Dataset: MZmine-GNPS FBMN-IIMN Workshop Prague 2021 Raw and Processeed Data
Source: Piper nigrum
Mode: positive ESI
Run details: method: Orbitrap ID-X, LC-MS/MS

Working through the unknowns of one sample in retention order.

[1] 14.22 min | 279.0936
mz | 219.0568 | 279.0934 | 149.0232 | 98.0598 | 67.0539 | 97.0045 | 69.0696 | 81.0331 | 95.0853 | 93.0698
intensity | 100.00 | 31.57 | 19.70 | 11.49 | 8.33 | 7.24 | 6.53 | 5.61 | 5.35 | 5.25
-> Ion formula probably C18H16OP+. Some main peaks are unassigned, so the spectrum may be mixed.

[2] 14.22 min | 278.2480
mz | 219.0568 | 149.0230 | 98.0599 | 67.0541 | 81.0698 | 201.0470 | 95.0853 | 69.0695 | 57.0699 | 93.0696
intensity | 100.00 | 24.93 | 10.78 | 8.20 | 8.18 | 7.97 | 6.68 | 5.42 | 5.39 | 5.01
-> Composition C18H32NO+; not identified further. This scan alone may not settle the call. Some main peaks are unassigned, so the spectrum may be mixed.

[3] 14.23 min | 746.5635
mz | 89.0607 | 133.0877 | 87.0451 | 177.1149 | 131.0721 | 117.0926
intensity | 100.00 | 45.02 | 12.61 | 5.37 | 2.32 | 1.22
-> Ion formula probably C37H80NO13+. The call may need more than this one scan.

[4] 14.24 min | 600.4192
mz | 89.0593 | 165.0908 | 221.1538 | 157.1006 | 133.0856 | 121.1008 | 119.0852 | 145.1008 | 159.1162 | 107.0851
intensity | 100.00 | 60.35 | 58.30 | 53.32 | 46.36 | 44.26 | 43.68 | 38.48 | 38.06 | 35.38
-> Low-mass fragments fit 165.0908 C10H13O2+, 159.1162 C12H15+, 157.1006 C12H13+, 145.1008 C11H13+, 133.0856 C6H13O3+, 121.1008 C9H13+, 119.0852 C9H11+, 107.0851 C8H11+, 89.0593 C4H9O2+.

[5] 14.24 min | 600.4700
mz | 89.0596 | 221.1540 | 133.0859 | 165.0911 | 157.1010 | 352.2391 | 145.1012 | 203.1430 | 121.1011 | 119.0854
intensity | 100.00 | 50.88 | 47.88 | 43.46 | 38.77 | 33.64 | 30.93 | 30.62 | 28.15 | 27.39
ion | C4H9O2+ | - | C6H13O3+ | C10H13O2+ | C12H13+ | - | C11H13+ | C14H19O+ | C9H13+ | C9H11+
-> [M+NH4]+ of C30H62O10; probably Polidocanol, CCCCCCCCCCCCOCCOCCOCCOCCOCCOCCOCCOCCOCCO or a near isomer. This scan alone may not settle the call.
Possible structures for C30H62O10 [M+NH4]+ (probability): Polidocanol, CCCCCCCCCCCCOCCOCCOCCOCCOCCOCCOCCOCCOCCO: 45%; none of these: 55%

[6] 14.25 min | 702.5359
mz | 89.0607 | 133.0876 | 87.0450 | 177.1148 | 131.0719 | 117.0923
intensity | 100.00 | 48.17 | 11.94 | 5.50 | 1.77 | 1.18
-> Ion formula probably C35H76NO12+.

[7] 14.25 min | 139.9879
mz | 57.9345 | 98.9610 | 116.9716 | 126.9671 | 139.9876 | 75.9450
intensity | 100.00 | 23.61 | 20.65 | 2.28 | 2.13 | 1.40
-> Reads as inorganic or metal-containing ion.

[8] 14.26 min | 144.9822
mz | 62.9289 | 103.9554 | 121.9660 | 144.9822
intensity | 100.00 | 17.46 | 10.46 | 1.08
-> Reads as inorganic or metal-containing ion.

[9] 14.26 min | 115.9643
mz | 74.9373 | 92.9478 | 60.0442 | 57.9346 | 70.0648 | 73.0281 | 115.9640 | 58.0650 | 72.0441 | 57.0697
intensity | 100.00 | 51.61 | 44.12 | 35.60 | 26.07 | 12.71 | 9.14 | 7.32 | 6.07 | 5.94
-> Reads as nickel adduct ion (NiC2H4NO+).

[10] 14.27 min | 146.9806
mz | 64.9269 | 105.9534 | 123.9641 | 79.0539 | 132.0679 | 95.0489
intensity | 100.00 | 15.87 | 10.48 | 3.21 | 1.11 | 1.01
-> Reads as inorganic or metal-containing ion. This scan alone may not settle the call.

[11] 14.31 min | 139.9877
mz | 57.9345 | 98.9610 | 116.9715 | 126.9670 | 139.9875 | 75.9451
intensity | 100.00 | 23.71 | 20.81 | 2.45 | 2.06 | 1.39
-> Reads as inorganic or metal-containing ion.

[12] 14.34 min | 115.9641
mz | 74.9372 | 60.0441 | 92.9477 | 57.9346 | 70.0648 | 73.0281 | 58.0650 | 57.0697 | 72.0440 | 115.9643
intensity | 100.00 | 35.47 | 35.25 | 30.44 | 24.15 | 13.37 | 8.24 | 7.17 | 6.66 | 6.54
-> Reads as nickel adduct ion (NiC2H4NO+).

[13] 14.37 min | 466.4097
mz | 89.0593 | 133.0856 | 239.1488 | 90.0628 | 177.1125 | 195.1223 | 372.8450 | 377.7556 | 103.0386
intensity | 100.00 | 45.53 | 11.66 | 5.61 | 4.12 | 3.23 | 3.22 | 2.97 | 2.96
ion | - | - | C10H23O6+ | - | - | - | - | - | -
-> Ion C25H56NO6+, likely [M+NH4]+ of C25H52O6; structure open.
Possible structures for C25H52O6 [M+NH4]+ (probability): CCCCCCCCCCCCCCCOCCOCCOCCOCCOCCO: 29%; CCCCCCCCCCCCCC(C)OCCOCCOCCOCCOCCO (in silico): 6%; none of these: 65%

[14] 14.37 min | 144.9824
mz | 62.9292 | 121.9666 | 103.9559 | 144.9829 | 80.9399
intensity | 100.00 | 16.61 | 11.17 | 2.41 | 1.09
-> Reads as inorganic or metal-containing ion.

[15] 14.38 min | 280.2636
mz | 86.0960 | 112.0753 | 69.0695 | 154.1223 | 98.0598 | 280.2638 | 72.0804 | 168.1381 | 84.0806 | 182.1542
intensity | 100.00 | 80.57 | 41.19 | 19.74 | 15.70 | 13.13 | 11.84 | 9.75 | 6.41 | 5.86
ion | C5H12N+ | C6H10NO+ | C5H9+ | C9H16NO+ | C5H8NO+ | C18H34NO+ (precursor) | C4H10N+ | C10H18NO+ | C5H10N+ | C11H20NO+ loss of C7H14
-> Tentatively the lipid FA 13:1 amide of piperidine (C18H33NO, [M+H]+).
